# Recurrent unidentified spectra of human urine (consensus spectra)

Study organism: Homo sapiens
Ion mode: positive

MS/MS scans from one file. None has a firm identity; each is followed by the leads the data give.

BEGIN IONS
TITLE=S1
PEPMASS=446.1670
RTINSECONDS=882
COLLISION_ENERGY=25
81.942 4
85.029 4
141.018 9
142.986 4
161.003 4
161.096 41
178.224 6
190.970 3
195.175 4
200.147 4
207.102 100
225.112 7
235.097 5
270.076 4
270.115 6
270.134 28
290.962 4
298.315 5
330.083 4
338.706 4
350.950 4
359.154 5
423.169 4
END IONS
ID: Best ion formula, uncertain: C19H28NO11+. (p = 0.81).
Fragment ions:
- 270.134 C13H20NO5+
- 235.097 C13H15O4+
- 225.112 C12H17O4+
- 207.102 C12H15O3+
- 195.175 C13H23O+
- 161.096 C11H13O+
- 141.018 C6H5O4+
- 85.029 C4H5O2+

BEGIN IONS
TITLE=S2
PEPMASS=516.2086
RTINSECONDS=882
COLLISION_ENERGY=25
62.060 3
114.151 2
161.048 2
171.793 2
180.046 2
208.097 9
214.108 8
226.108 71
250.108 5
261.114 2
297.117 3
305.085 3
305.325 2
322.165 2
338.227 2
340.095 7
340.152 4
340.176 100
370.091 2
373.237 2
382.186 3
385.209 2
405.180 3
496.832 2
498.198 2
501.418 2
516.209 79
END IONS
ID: Best ion formula, uncertain: C23H34NO12+. (p = 0.62).
Fragment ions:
- 516.209 precursor
- 340.176 C17H26NO6+
- 250.108 C13H16NO4+
- 226.108 C11H16NO4+
- 214.108 C10H16NO4+
- 208.097 C11H14NO3+

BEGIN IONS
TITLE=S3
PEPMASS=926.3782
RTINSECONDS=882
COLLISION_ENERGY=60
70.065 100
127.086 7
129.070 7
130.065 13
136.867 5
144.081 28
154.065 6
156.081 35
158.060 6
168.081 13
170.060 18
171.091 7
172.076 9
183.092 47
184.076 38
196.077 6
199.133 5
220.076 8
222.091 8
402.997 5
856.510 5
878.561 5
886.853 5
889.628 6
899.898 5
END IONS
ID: Low-mass fragments fit 172.076 C11H10NO+, 158.060 C10H8NO+, 156.081 C11H10N+, 144.081 C10H10N+, 129.070 C10H9+, 127.086 C6H11N2O+, 70.065 C4H8N+. Possible markers: 70.065 (proline immonium). Formula: undetermined. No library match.

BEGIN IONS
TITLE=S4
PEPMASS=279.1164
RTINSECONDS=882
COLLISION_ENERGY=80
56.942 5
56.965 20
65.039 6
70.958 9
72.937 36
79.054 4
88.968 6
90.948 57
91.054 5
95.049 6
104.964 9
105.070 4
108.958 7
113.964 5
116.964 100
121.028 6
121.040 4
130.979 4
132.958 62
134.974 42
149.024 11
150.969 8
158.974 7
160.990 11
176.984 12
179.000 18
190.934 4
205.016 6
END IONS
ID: Low-mass fragments fit 95.049 C6H7O+, 65.039 C5H5+. Formula: undetermined. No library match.

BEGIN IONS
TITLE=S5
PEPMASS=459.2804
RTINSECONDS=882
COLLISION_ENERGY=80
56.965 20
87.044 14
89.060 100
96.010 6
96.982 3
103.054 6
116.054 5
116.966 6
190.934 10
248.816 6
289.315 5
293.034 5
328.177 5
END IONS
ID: [M+H]+ of C20H42O11, probably decaethylene glycol, OCCOCCOCCOCCOCCOCCOCCOCCOCCOCCO. (p = 0.83).
Fragment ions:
- 103.054 C8H7+
- 89.060 C4H9O2+
- 87.044 C4H7O2+
Chance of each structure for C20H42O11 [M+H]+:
- decaethylene glycol, OCCOCCOCCOCCOCCOCCOCCOCCOCCOCCO (0.83)
- something else (0.17)

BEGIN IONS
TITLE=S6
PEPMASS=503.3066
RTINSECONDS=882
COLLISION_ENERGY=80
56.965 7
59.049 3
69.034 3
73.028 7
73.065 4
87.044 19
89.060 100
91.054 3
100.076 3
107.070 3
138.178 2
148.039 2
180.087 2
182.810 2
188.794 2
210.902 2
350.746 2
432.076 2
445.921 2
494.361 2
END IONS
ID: Tentatively undecaethylene glycol, OCCOCCOCCOCCOCCOCCOCCOCCOCCOCCOCCO (C22H46O12, [M+H]+). (p = 0.51).
Fragment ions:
- 89.060 C4H9O2+
- 87.044 C4H7O2+
- 73.028 C3H5O2+
Chance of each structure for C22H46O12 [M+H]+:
- undecaethylene glycol, OCCOCCOCCOCCOCCOCCOCCOCCOCCOCCOCCO (0.51)
- something else (0.49)

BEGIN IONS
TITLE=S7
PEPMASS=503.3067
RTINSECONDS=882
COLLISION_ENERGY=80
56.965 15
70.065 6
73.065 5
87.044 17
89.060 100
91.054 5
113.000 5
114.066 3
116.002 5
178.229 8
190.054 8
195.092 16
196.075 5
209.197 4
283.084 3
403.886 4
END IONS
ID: Tentatively undecaethylene glycol, OCCOCCOCCOCCOCCOCCOCCOCCOCCOCCOCCO (C22H46O12, [M+H]+). (p = 0.59).
Fragment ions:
- 91.054 C7H7+
- 89.060 C4H9O2+
- 87.044 C4H7O2+
- 73.065 C4H9O+
Chance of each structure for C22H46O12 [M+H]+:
- undecaethylene glycol, OCCOCCOCCOCCOCCOCCOCCOCCOCCOCCOCCO (0.59)
- something else (0.41)

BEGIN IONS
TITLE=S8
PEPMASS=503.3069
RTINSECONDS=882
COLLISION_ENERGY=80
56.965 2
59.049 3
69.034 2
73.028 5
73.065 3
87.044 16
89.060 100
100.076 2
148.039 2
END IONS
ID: Tentatively undecaethylene glycol, OCCOCCOCCOCCOCCOCCOCCOCCOCCOCCOCCO (C22H46O12, [M+H]+). (p = 0.51).
Fragment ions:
- 89.060 C4H9O2+
- 87.044 C4H7O2+
- 73.028 C3H5O2+
Chance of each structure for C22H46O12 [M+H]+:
- undecaethylene glycol, OCCOCCOCCOCCOCCOCCOCCOCCOCCOCCOCCO (0.51)
- something else (0.49)

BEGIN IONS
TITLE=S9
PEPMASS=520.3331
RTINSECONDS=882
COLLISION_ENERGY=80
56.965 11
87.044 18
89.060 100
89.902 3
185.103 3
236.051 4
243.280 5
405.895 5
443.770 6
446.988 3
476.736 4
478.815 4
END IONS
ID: [M+NH4]+ of C22H46O12, probably undecaethylene glycol, OCCOCCOCCOCCOCCOCCOCCOCCOCCOCCOCCO. Class: Organooxygen compounds. (p = 0.85).
Fragment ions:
- 89.060 C4H9O2+
- 87.044 C4H7O2+
Chance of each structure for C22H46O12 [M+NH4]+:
- undecaethylene glycol, OCCOCCOCCOCCOCCOCCOCCOCCOCCOCCOCCO (0.85)
- something else (0.15)

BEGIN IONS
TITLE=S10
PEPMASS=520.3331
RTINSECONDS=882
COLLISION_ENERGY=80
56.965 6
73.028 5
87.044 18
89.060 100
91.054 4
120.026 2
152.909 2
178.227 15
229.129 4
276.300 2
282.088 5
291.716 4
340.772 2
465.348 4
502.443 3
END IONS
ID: [M+NH4]+ of C22H46O12, probably undecaethylene glycol, OCCOCCOCCOCCOCCOCCOCCOCCOCCOCCOCCO. (p = 0.87).
Fragment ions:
- 89.060 C4H9O2+
- 87.044 C4H7O2+
- 73.028 C3H5O2+
Chance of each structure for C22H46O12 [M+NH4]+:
- undecaethylene glycol, OCCOCCOCCOCCOCCOCCOCCOCCOCCOCCOCCO (0.87)
- something else (0.13)

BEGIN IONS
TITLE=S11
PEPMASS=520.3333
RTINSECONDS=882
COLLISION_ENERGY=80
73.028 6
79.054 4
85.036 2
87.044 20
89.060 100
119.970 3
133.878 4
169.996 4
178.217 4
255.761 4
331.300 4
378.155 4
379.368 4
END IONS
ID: [M+NH4]+ of C22H46O12, probably undecaethylene glycol, OCCOCCOCCOCCOCCOCCOCCOCCOCCOCCOCCO. (p = 0.84).
Fragment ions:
- 89.060 C4H9O2+
- 87.044 C4H7O2+
- 79.054 C6H7+
- 73.028 C3H5O2+
Chance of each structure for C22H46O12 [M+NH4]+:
- undecaethylene glycol, OCCOCCOCCOCCOCCOCCOCCOCCOCCOCCOCCO (0.84)
- something else (0.16)

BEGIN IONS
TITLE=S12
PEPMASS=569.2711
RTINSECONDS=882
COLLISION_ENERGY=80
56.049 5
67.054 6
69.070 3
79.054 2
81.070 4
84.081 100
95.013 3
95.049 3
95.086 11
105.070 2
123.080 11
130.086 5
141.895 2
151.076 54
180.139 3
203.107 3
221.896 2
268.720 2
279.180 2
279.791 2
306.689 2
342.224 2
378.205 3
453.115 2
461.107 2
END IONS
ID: Best ion formula, uncertain: C27H41N2O11+. A better scan would help confirm this. (p = 0.87).
Fragment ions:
- 151.076 C9H11O2+
- 130.086 C6H12NO2+
- 123.080 C8H11O+
- 95.086 C7H11+
- 84.081 C5H10N+
- 81.070 C6H9+
- 67.054 C5H7+
- 56.049 C3H6N+

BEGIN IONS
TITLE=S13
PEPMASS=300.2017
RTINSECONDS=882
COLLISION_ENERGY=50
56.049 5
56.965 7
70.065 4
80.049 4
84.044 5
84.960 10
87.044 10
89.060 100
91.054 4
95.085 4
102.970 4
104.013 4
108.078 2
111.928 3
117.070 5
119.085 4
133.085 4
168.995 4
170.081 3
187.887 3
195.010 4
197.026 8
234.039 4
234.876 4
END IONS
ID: [M+NH4]+ of C12H26O7, probably Hexaethylene glycol, OCCOCCOCCOCCOCCOCCO. (p = 0.82).
Fragment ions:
- 133.085 C6H13O3+
- 119.085 C9H11+
- 117.070 C9H9+
- 95.085 C7H11+
- 89.060 C4H9O2+
- 87.044 C4H7O2+
Chance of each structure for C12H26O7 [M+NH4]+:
- Hexaethylene glycol, OCCOCCOCCOCCOCCOCCO (0.82)
- something else (0.18)

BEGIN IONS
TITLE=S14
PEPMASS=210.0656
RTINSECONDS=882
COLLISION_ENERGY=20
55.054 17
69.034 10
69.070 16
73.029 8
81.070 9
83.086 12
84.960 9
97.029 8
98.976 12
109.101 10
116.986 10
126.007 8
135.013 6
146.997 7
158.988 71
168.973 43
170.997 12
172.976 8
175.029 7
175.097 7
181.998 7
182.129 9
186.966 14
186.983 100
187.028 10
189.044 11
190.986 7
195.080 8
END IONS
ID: Low-mass fragments fit 73.029 C3H5O2+, 69.034 C4H5O+, 55.054 C4H7+. Formula: undetermined. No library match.

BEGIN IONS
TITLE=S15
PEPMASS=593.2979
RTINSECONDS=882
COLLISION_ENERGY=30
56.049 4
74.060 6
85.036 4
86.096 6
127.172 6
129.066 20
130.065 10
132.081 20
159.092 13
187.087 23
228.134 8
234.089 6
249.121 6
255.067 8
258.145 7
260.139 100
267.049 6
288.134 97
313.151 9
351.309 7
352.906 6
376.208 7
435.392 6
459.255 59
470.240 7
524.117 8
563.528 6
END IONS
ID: Low-mass fragments fit 159.092 C10H11N2+, 132.081 C9H10N+, 130.065 C9H8N+, 129.066 C5H9N2O2+, 86.096 C5H12N+, 74.060 C3H8NO+. Formula candidates: C32H41N4O7+ (83% of fragment height). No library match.

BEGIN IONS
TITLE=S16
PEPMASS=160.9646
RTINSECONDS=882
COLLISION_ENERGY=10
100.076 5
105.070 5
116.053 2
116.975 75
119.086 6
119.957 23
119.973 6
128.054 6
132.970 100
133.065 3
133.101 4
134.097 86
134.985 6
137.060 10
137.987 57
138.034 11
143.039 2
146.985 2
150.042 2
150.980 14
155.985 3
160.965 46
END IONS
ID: Reads as inorganic or metal-containing ion. (p = 0.80)

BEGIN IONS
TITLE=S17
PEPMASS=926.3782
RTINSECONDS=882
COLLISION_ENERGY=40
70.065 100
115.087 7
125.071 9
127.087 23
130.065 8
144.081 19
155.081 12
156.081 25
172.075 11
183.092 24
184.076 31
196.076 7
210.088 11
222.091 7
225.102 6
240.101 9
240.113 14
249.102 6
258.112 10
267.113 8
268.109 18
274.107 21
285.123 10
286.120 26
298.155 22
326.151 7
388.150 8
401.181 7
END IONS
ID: Low-mass fragments fit 156.081 C11H10N+, 155.081 C7H11N2O2+, 144.081 C10H10N+, 130.065 C9H8N+, 127.087 C6H11N2O+, 125.071 C6H9N2O+, 115.087 C5H11N2O+, 70.065 C4H8N+. Possible markers: 70.065 (proline immonium). Formula: undetermined. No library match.

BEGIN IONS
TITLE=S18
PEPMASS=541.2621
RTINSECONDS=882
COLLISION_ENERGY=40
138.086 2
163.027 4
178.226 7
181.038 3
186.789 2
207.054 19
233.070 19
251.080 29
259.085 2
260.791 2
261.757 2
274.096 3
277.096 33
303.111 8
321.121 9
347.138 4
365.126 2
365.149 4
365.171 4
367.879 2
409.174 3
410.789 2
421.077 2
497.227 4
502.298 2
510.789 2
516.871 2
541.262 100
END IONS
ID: Best ion formula, uncertain: C22H46KO12+. This ion alone may not settle the call.

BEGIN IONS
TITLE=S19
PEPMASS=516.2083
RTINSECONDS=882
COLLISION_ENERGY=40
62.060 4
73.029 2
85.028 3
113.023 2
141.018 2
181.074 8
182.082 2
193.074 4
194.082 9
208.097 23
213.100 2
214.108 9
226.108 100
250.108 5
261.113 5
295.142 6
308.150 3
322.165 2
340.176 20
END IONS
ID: Mass differences fit C6H8O6 to 340.176. Formula candidates: C23H34NO12+ (100% of fragment height). If right, neutral C23H30O12, [M+NH4]+. Assuming C23H34NO12+: assigned ions: 340.176 C17H26NO6+, 261.113 C15H17O4+, 250.108 C13H16NO4+, 226.108 C11H16NO4+, 214.108 C10H16NO4+, 208.097 C11H14NO3+, 194.082 C10H12NO3+. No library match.
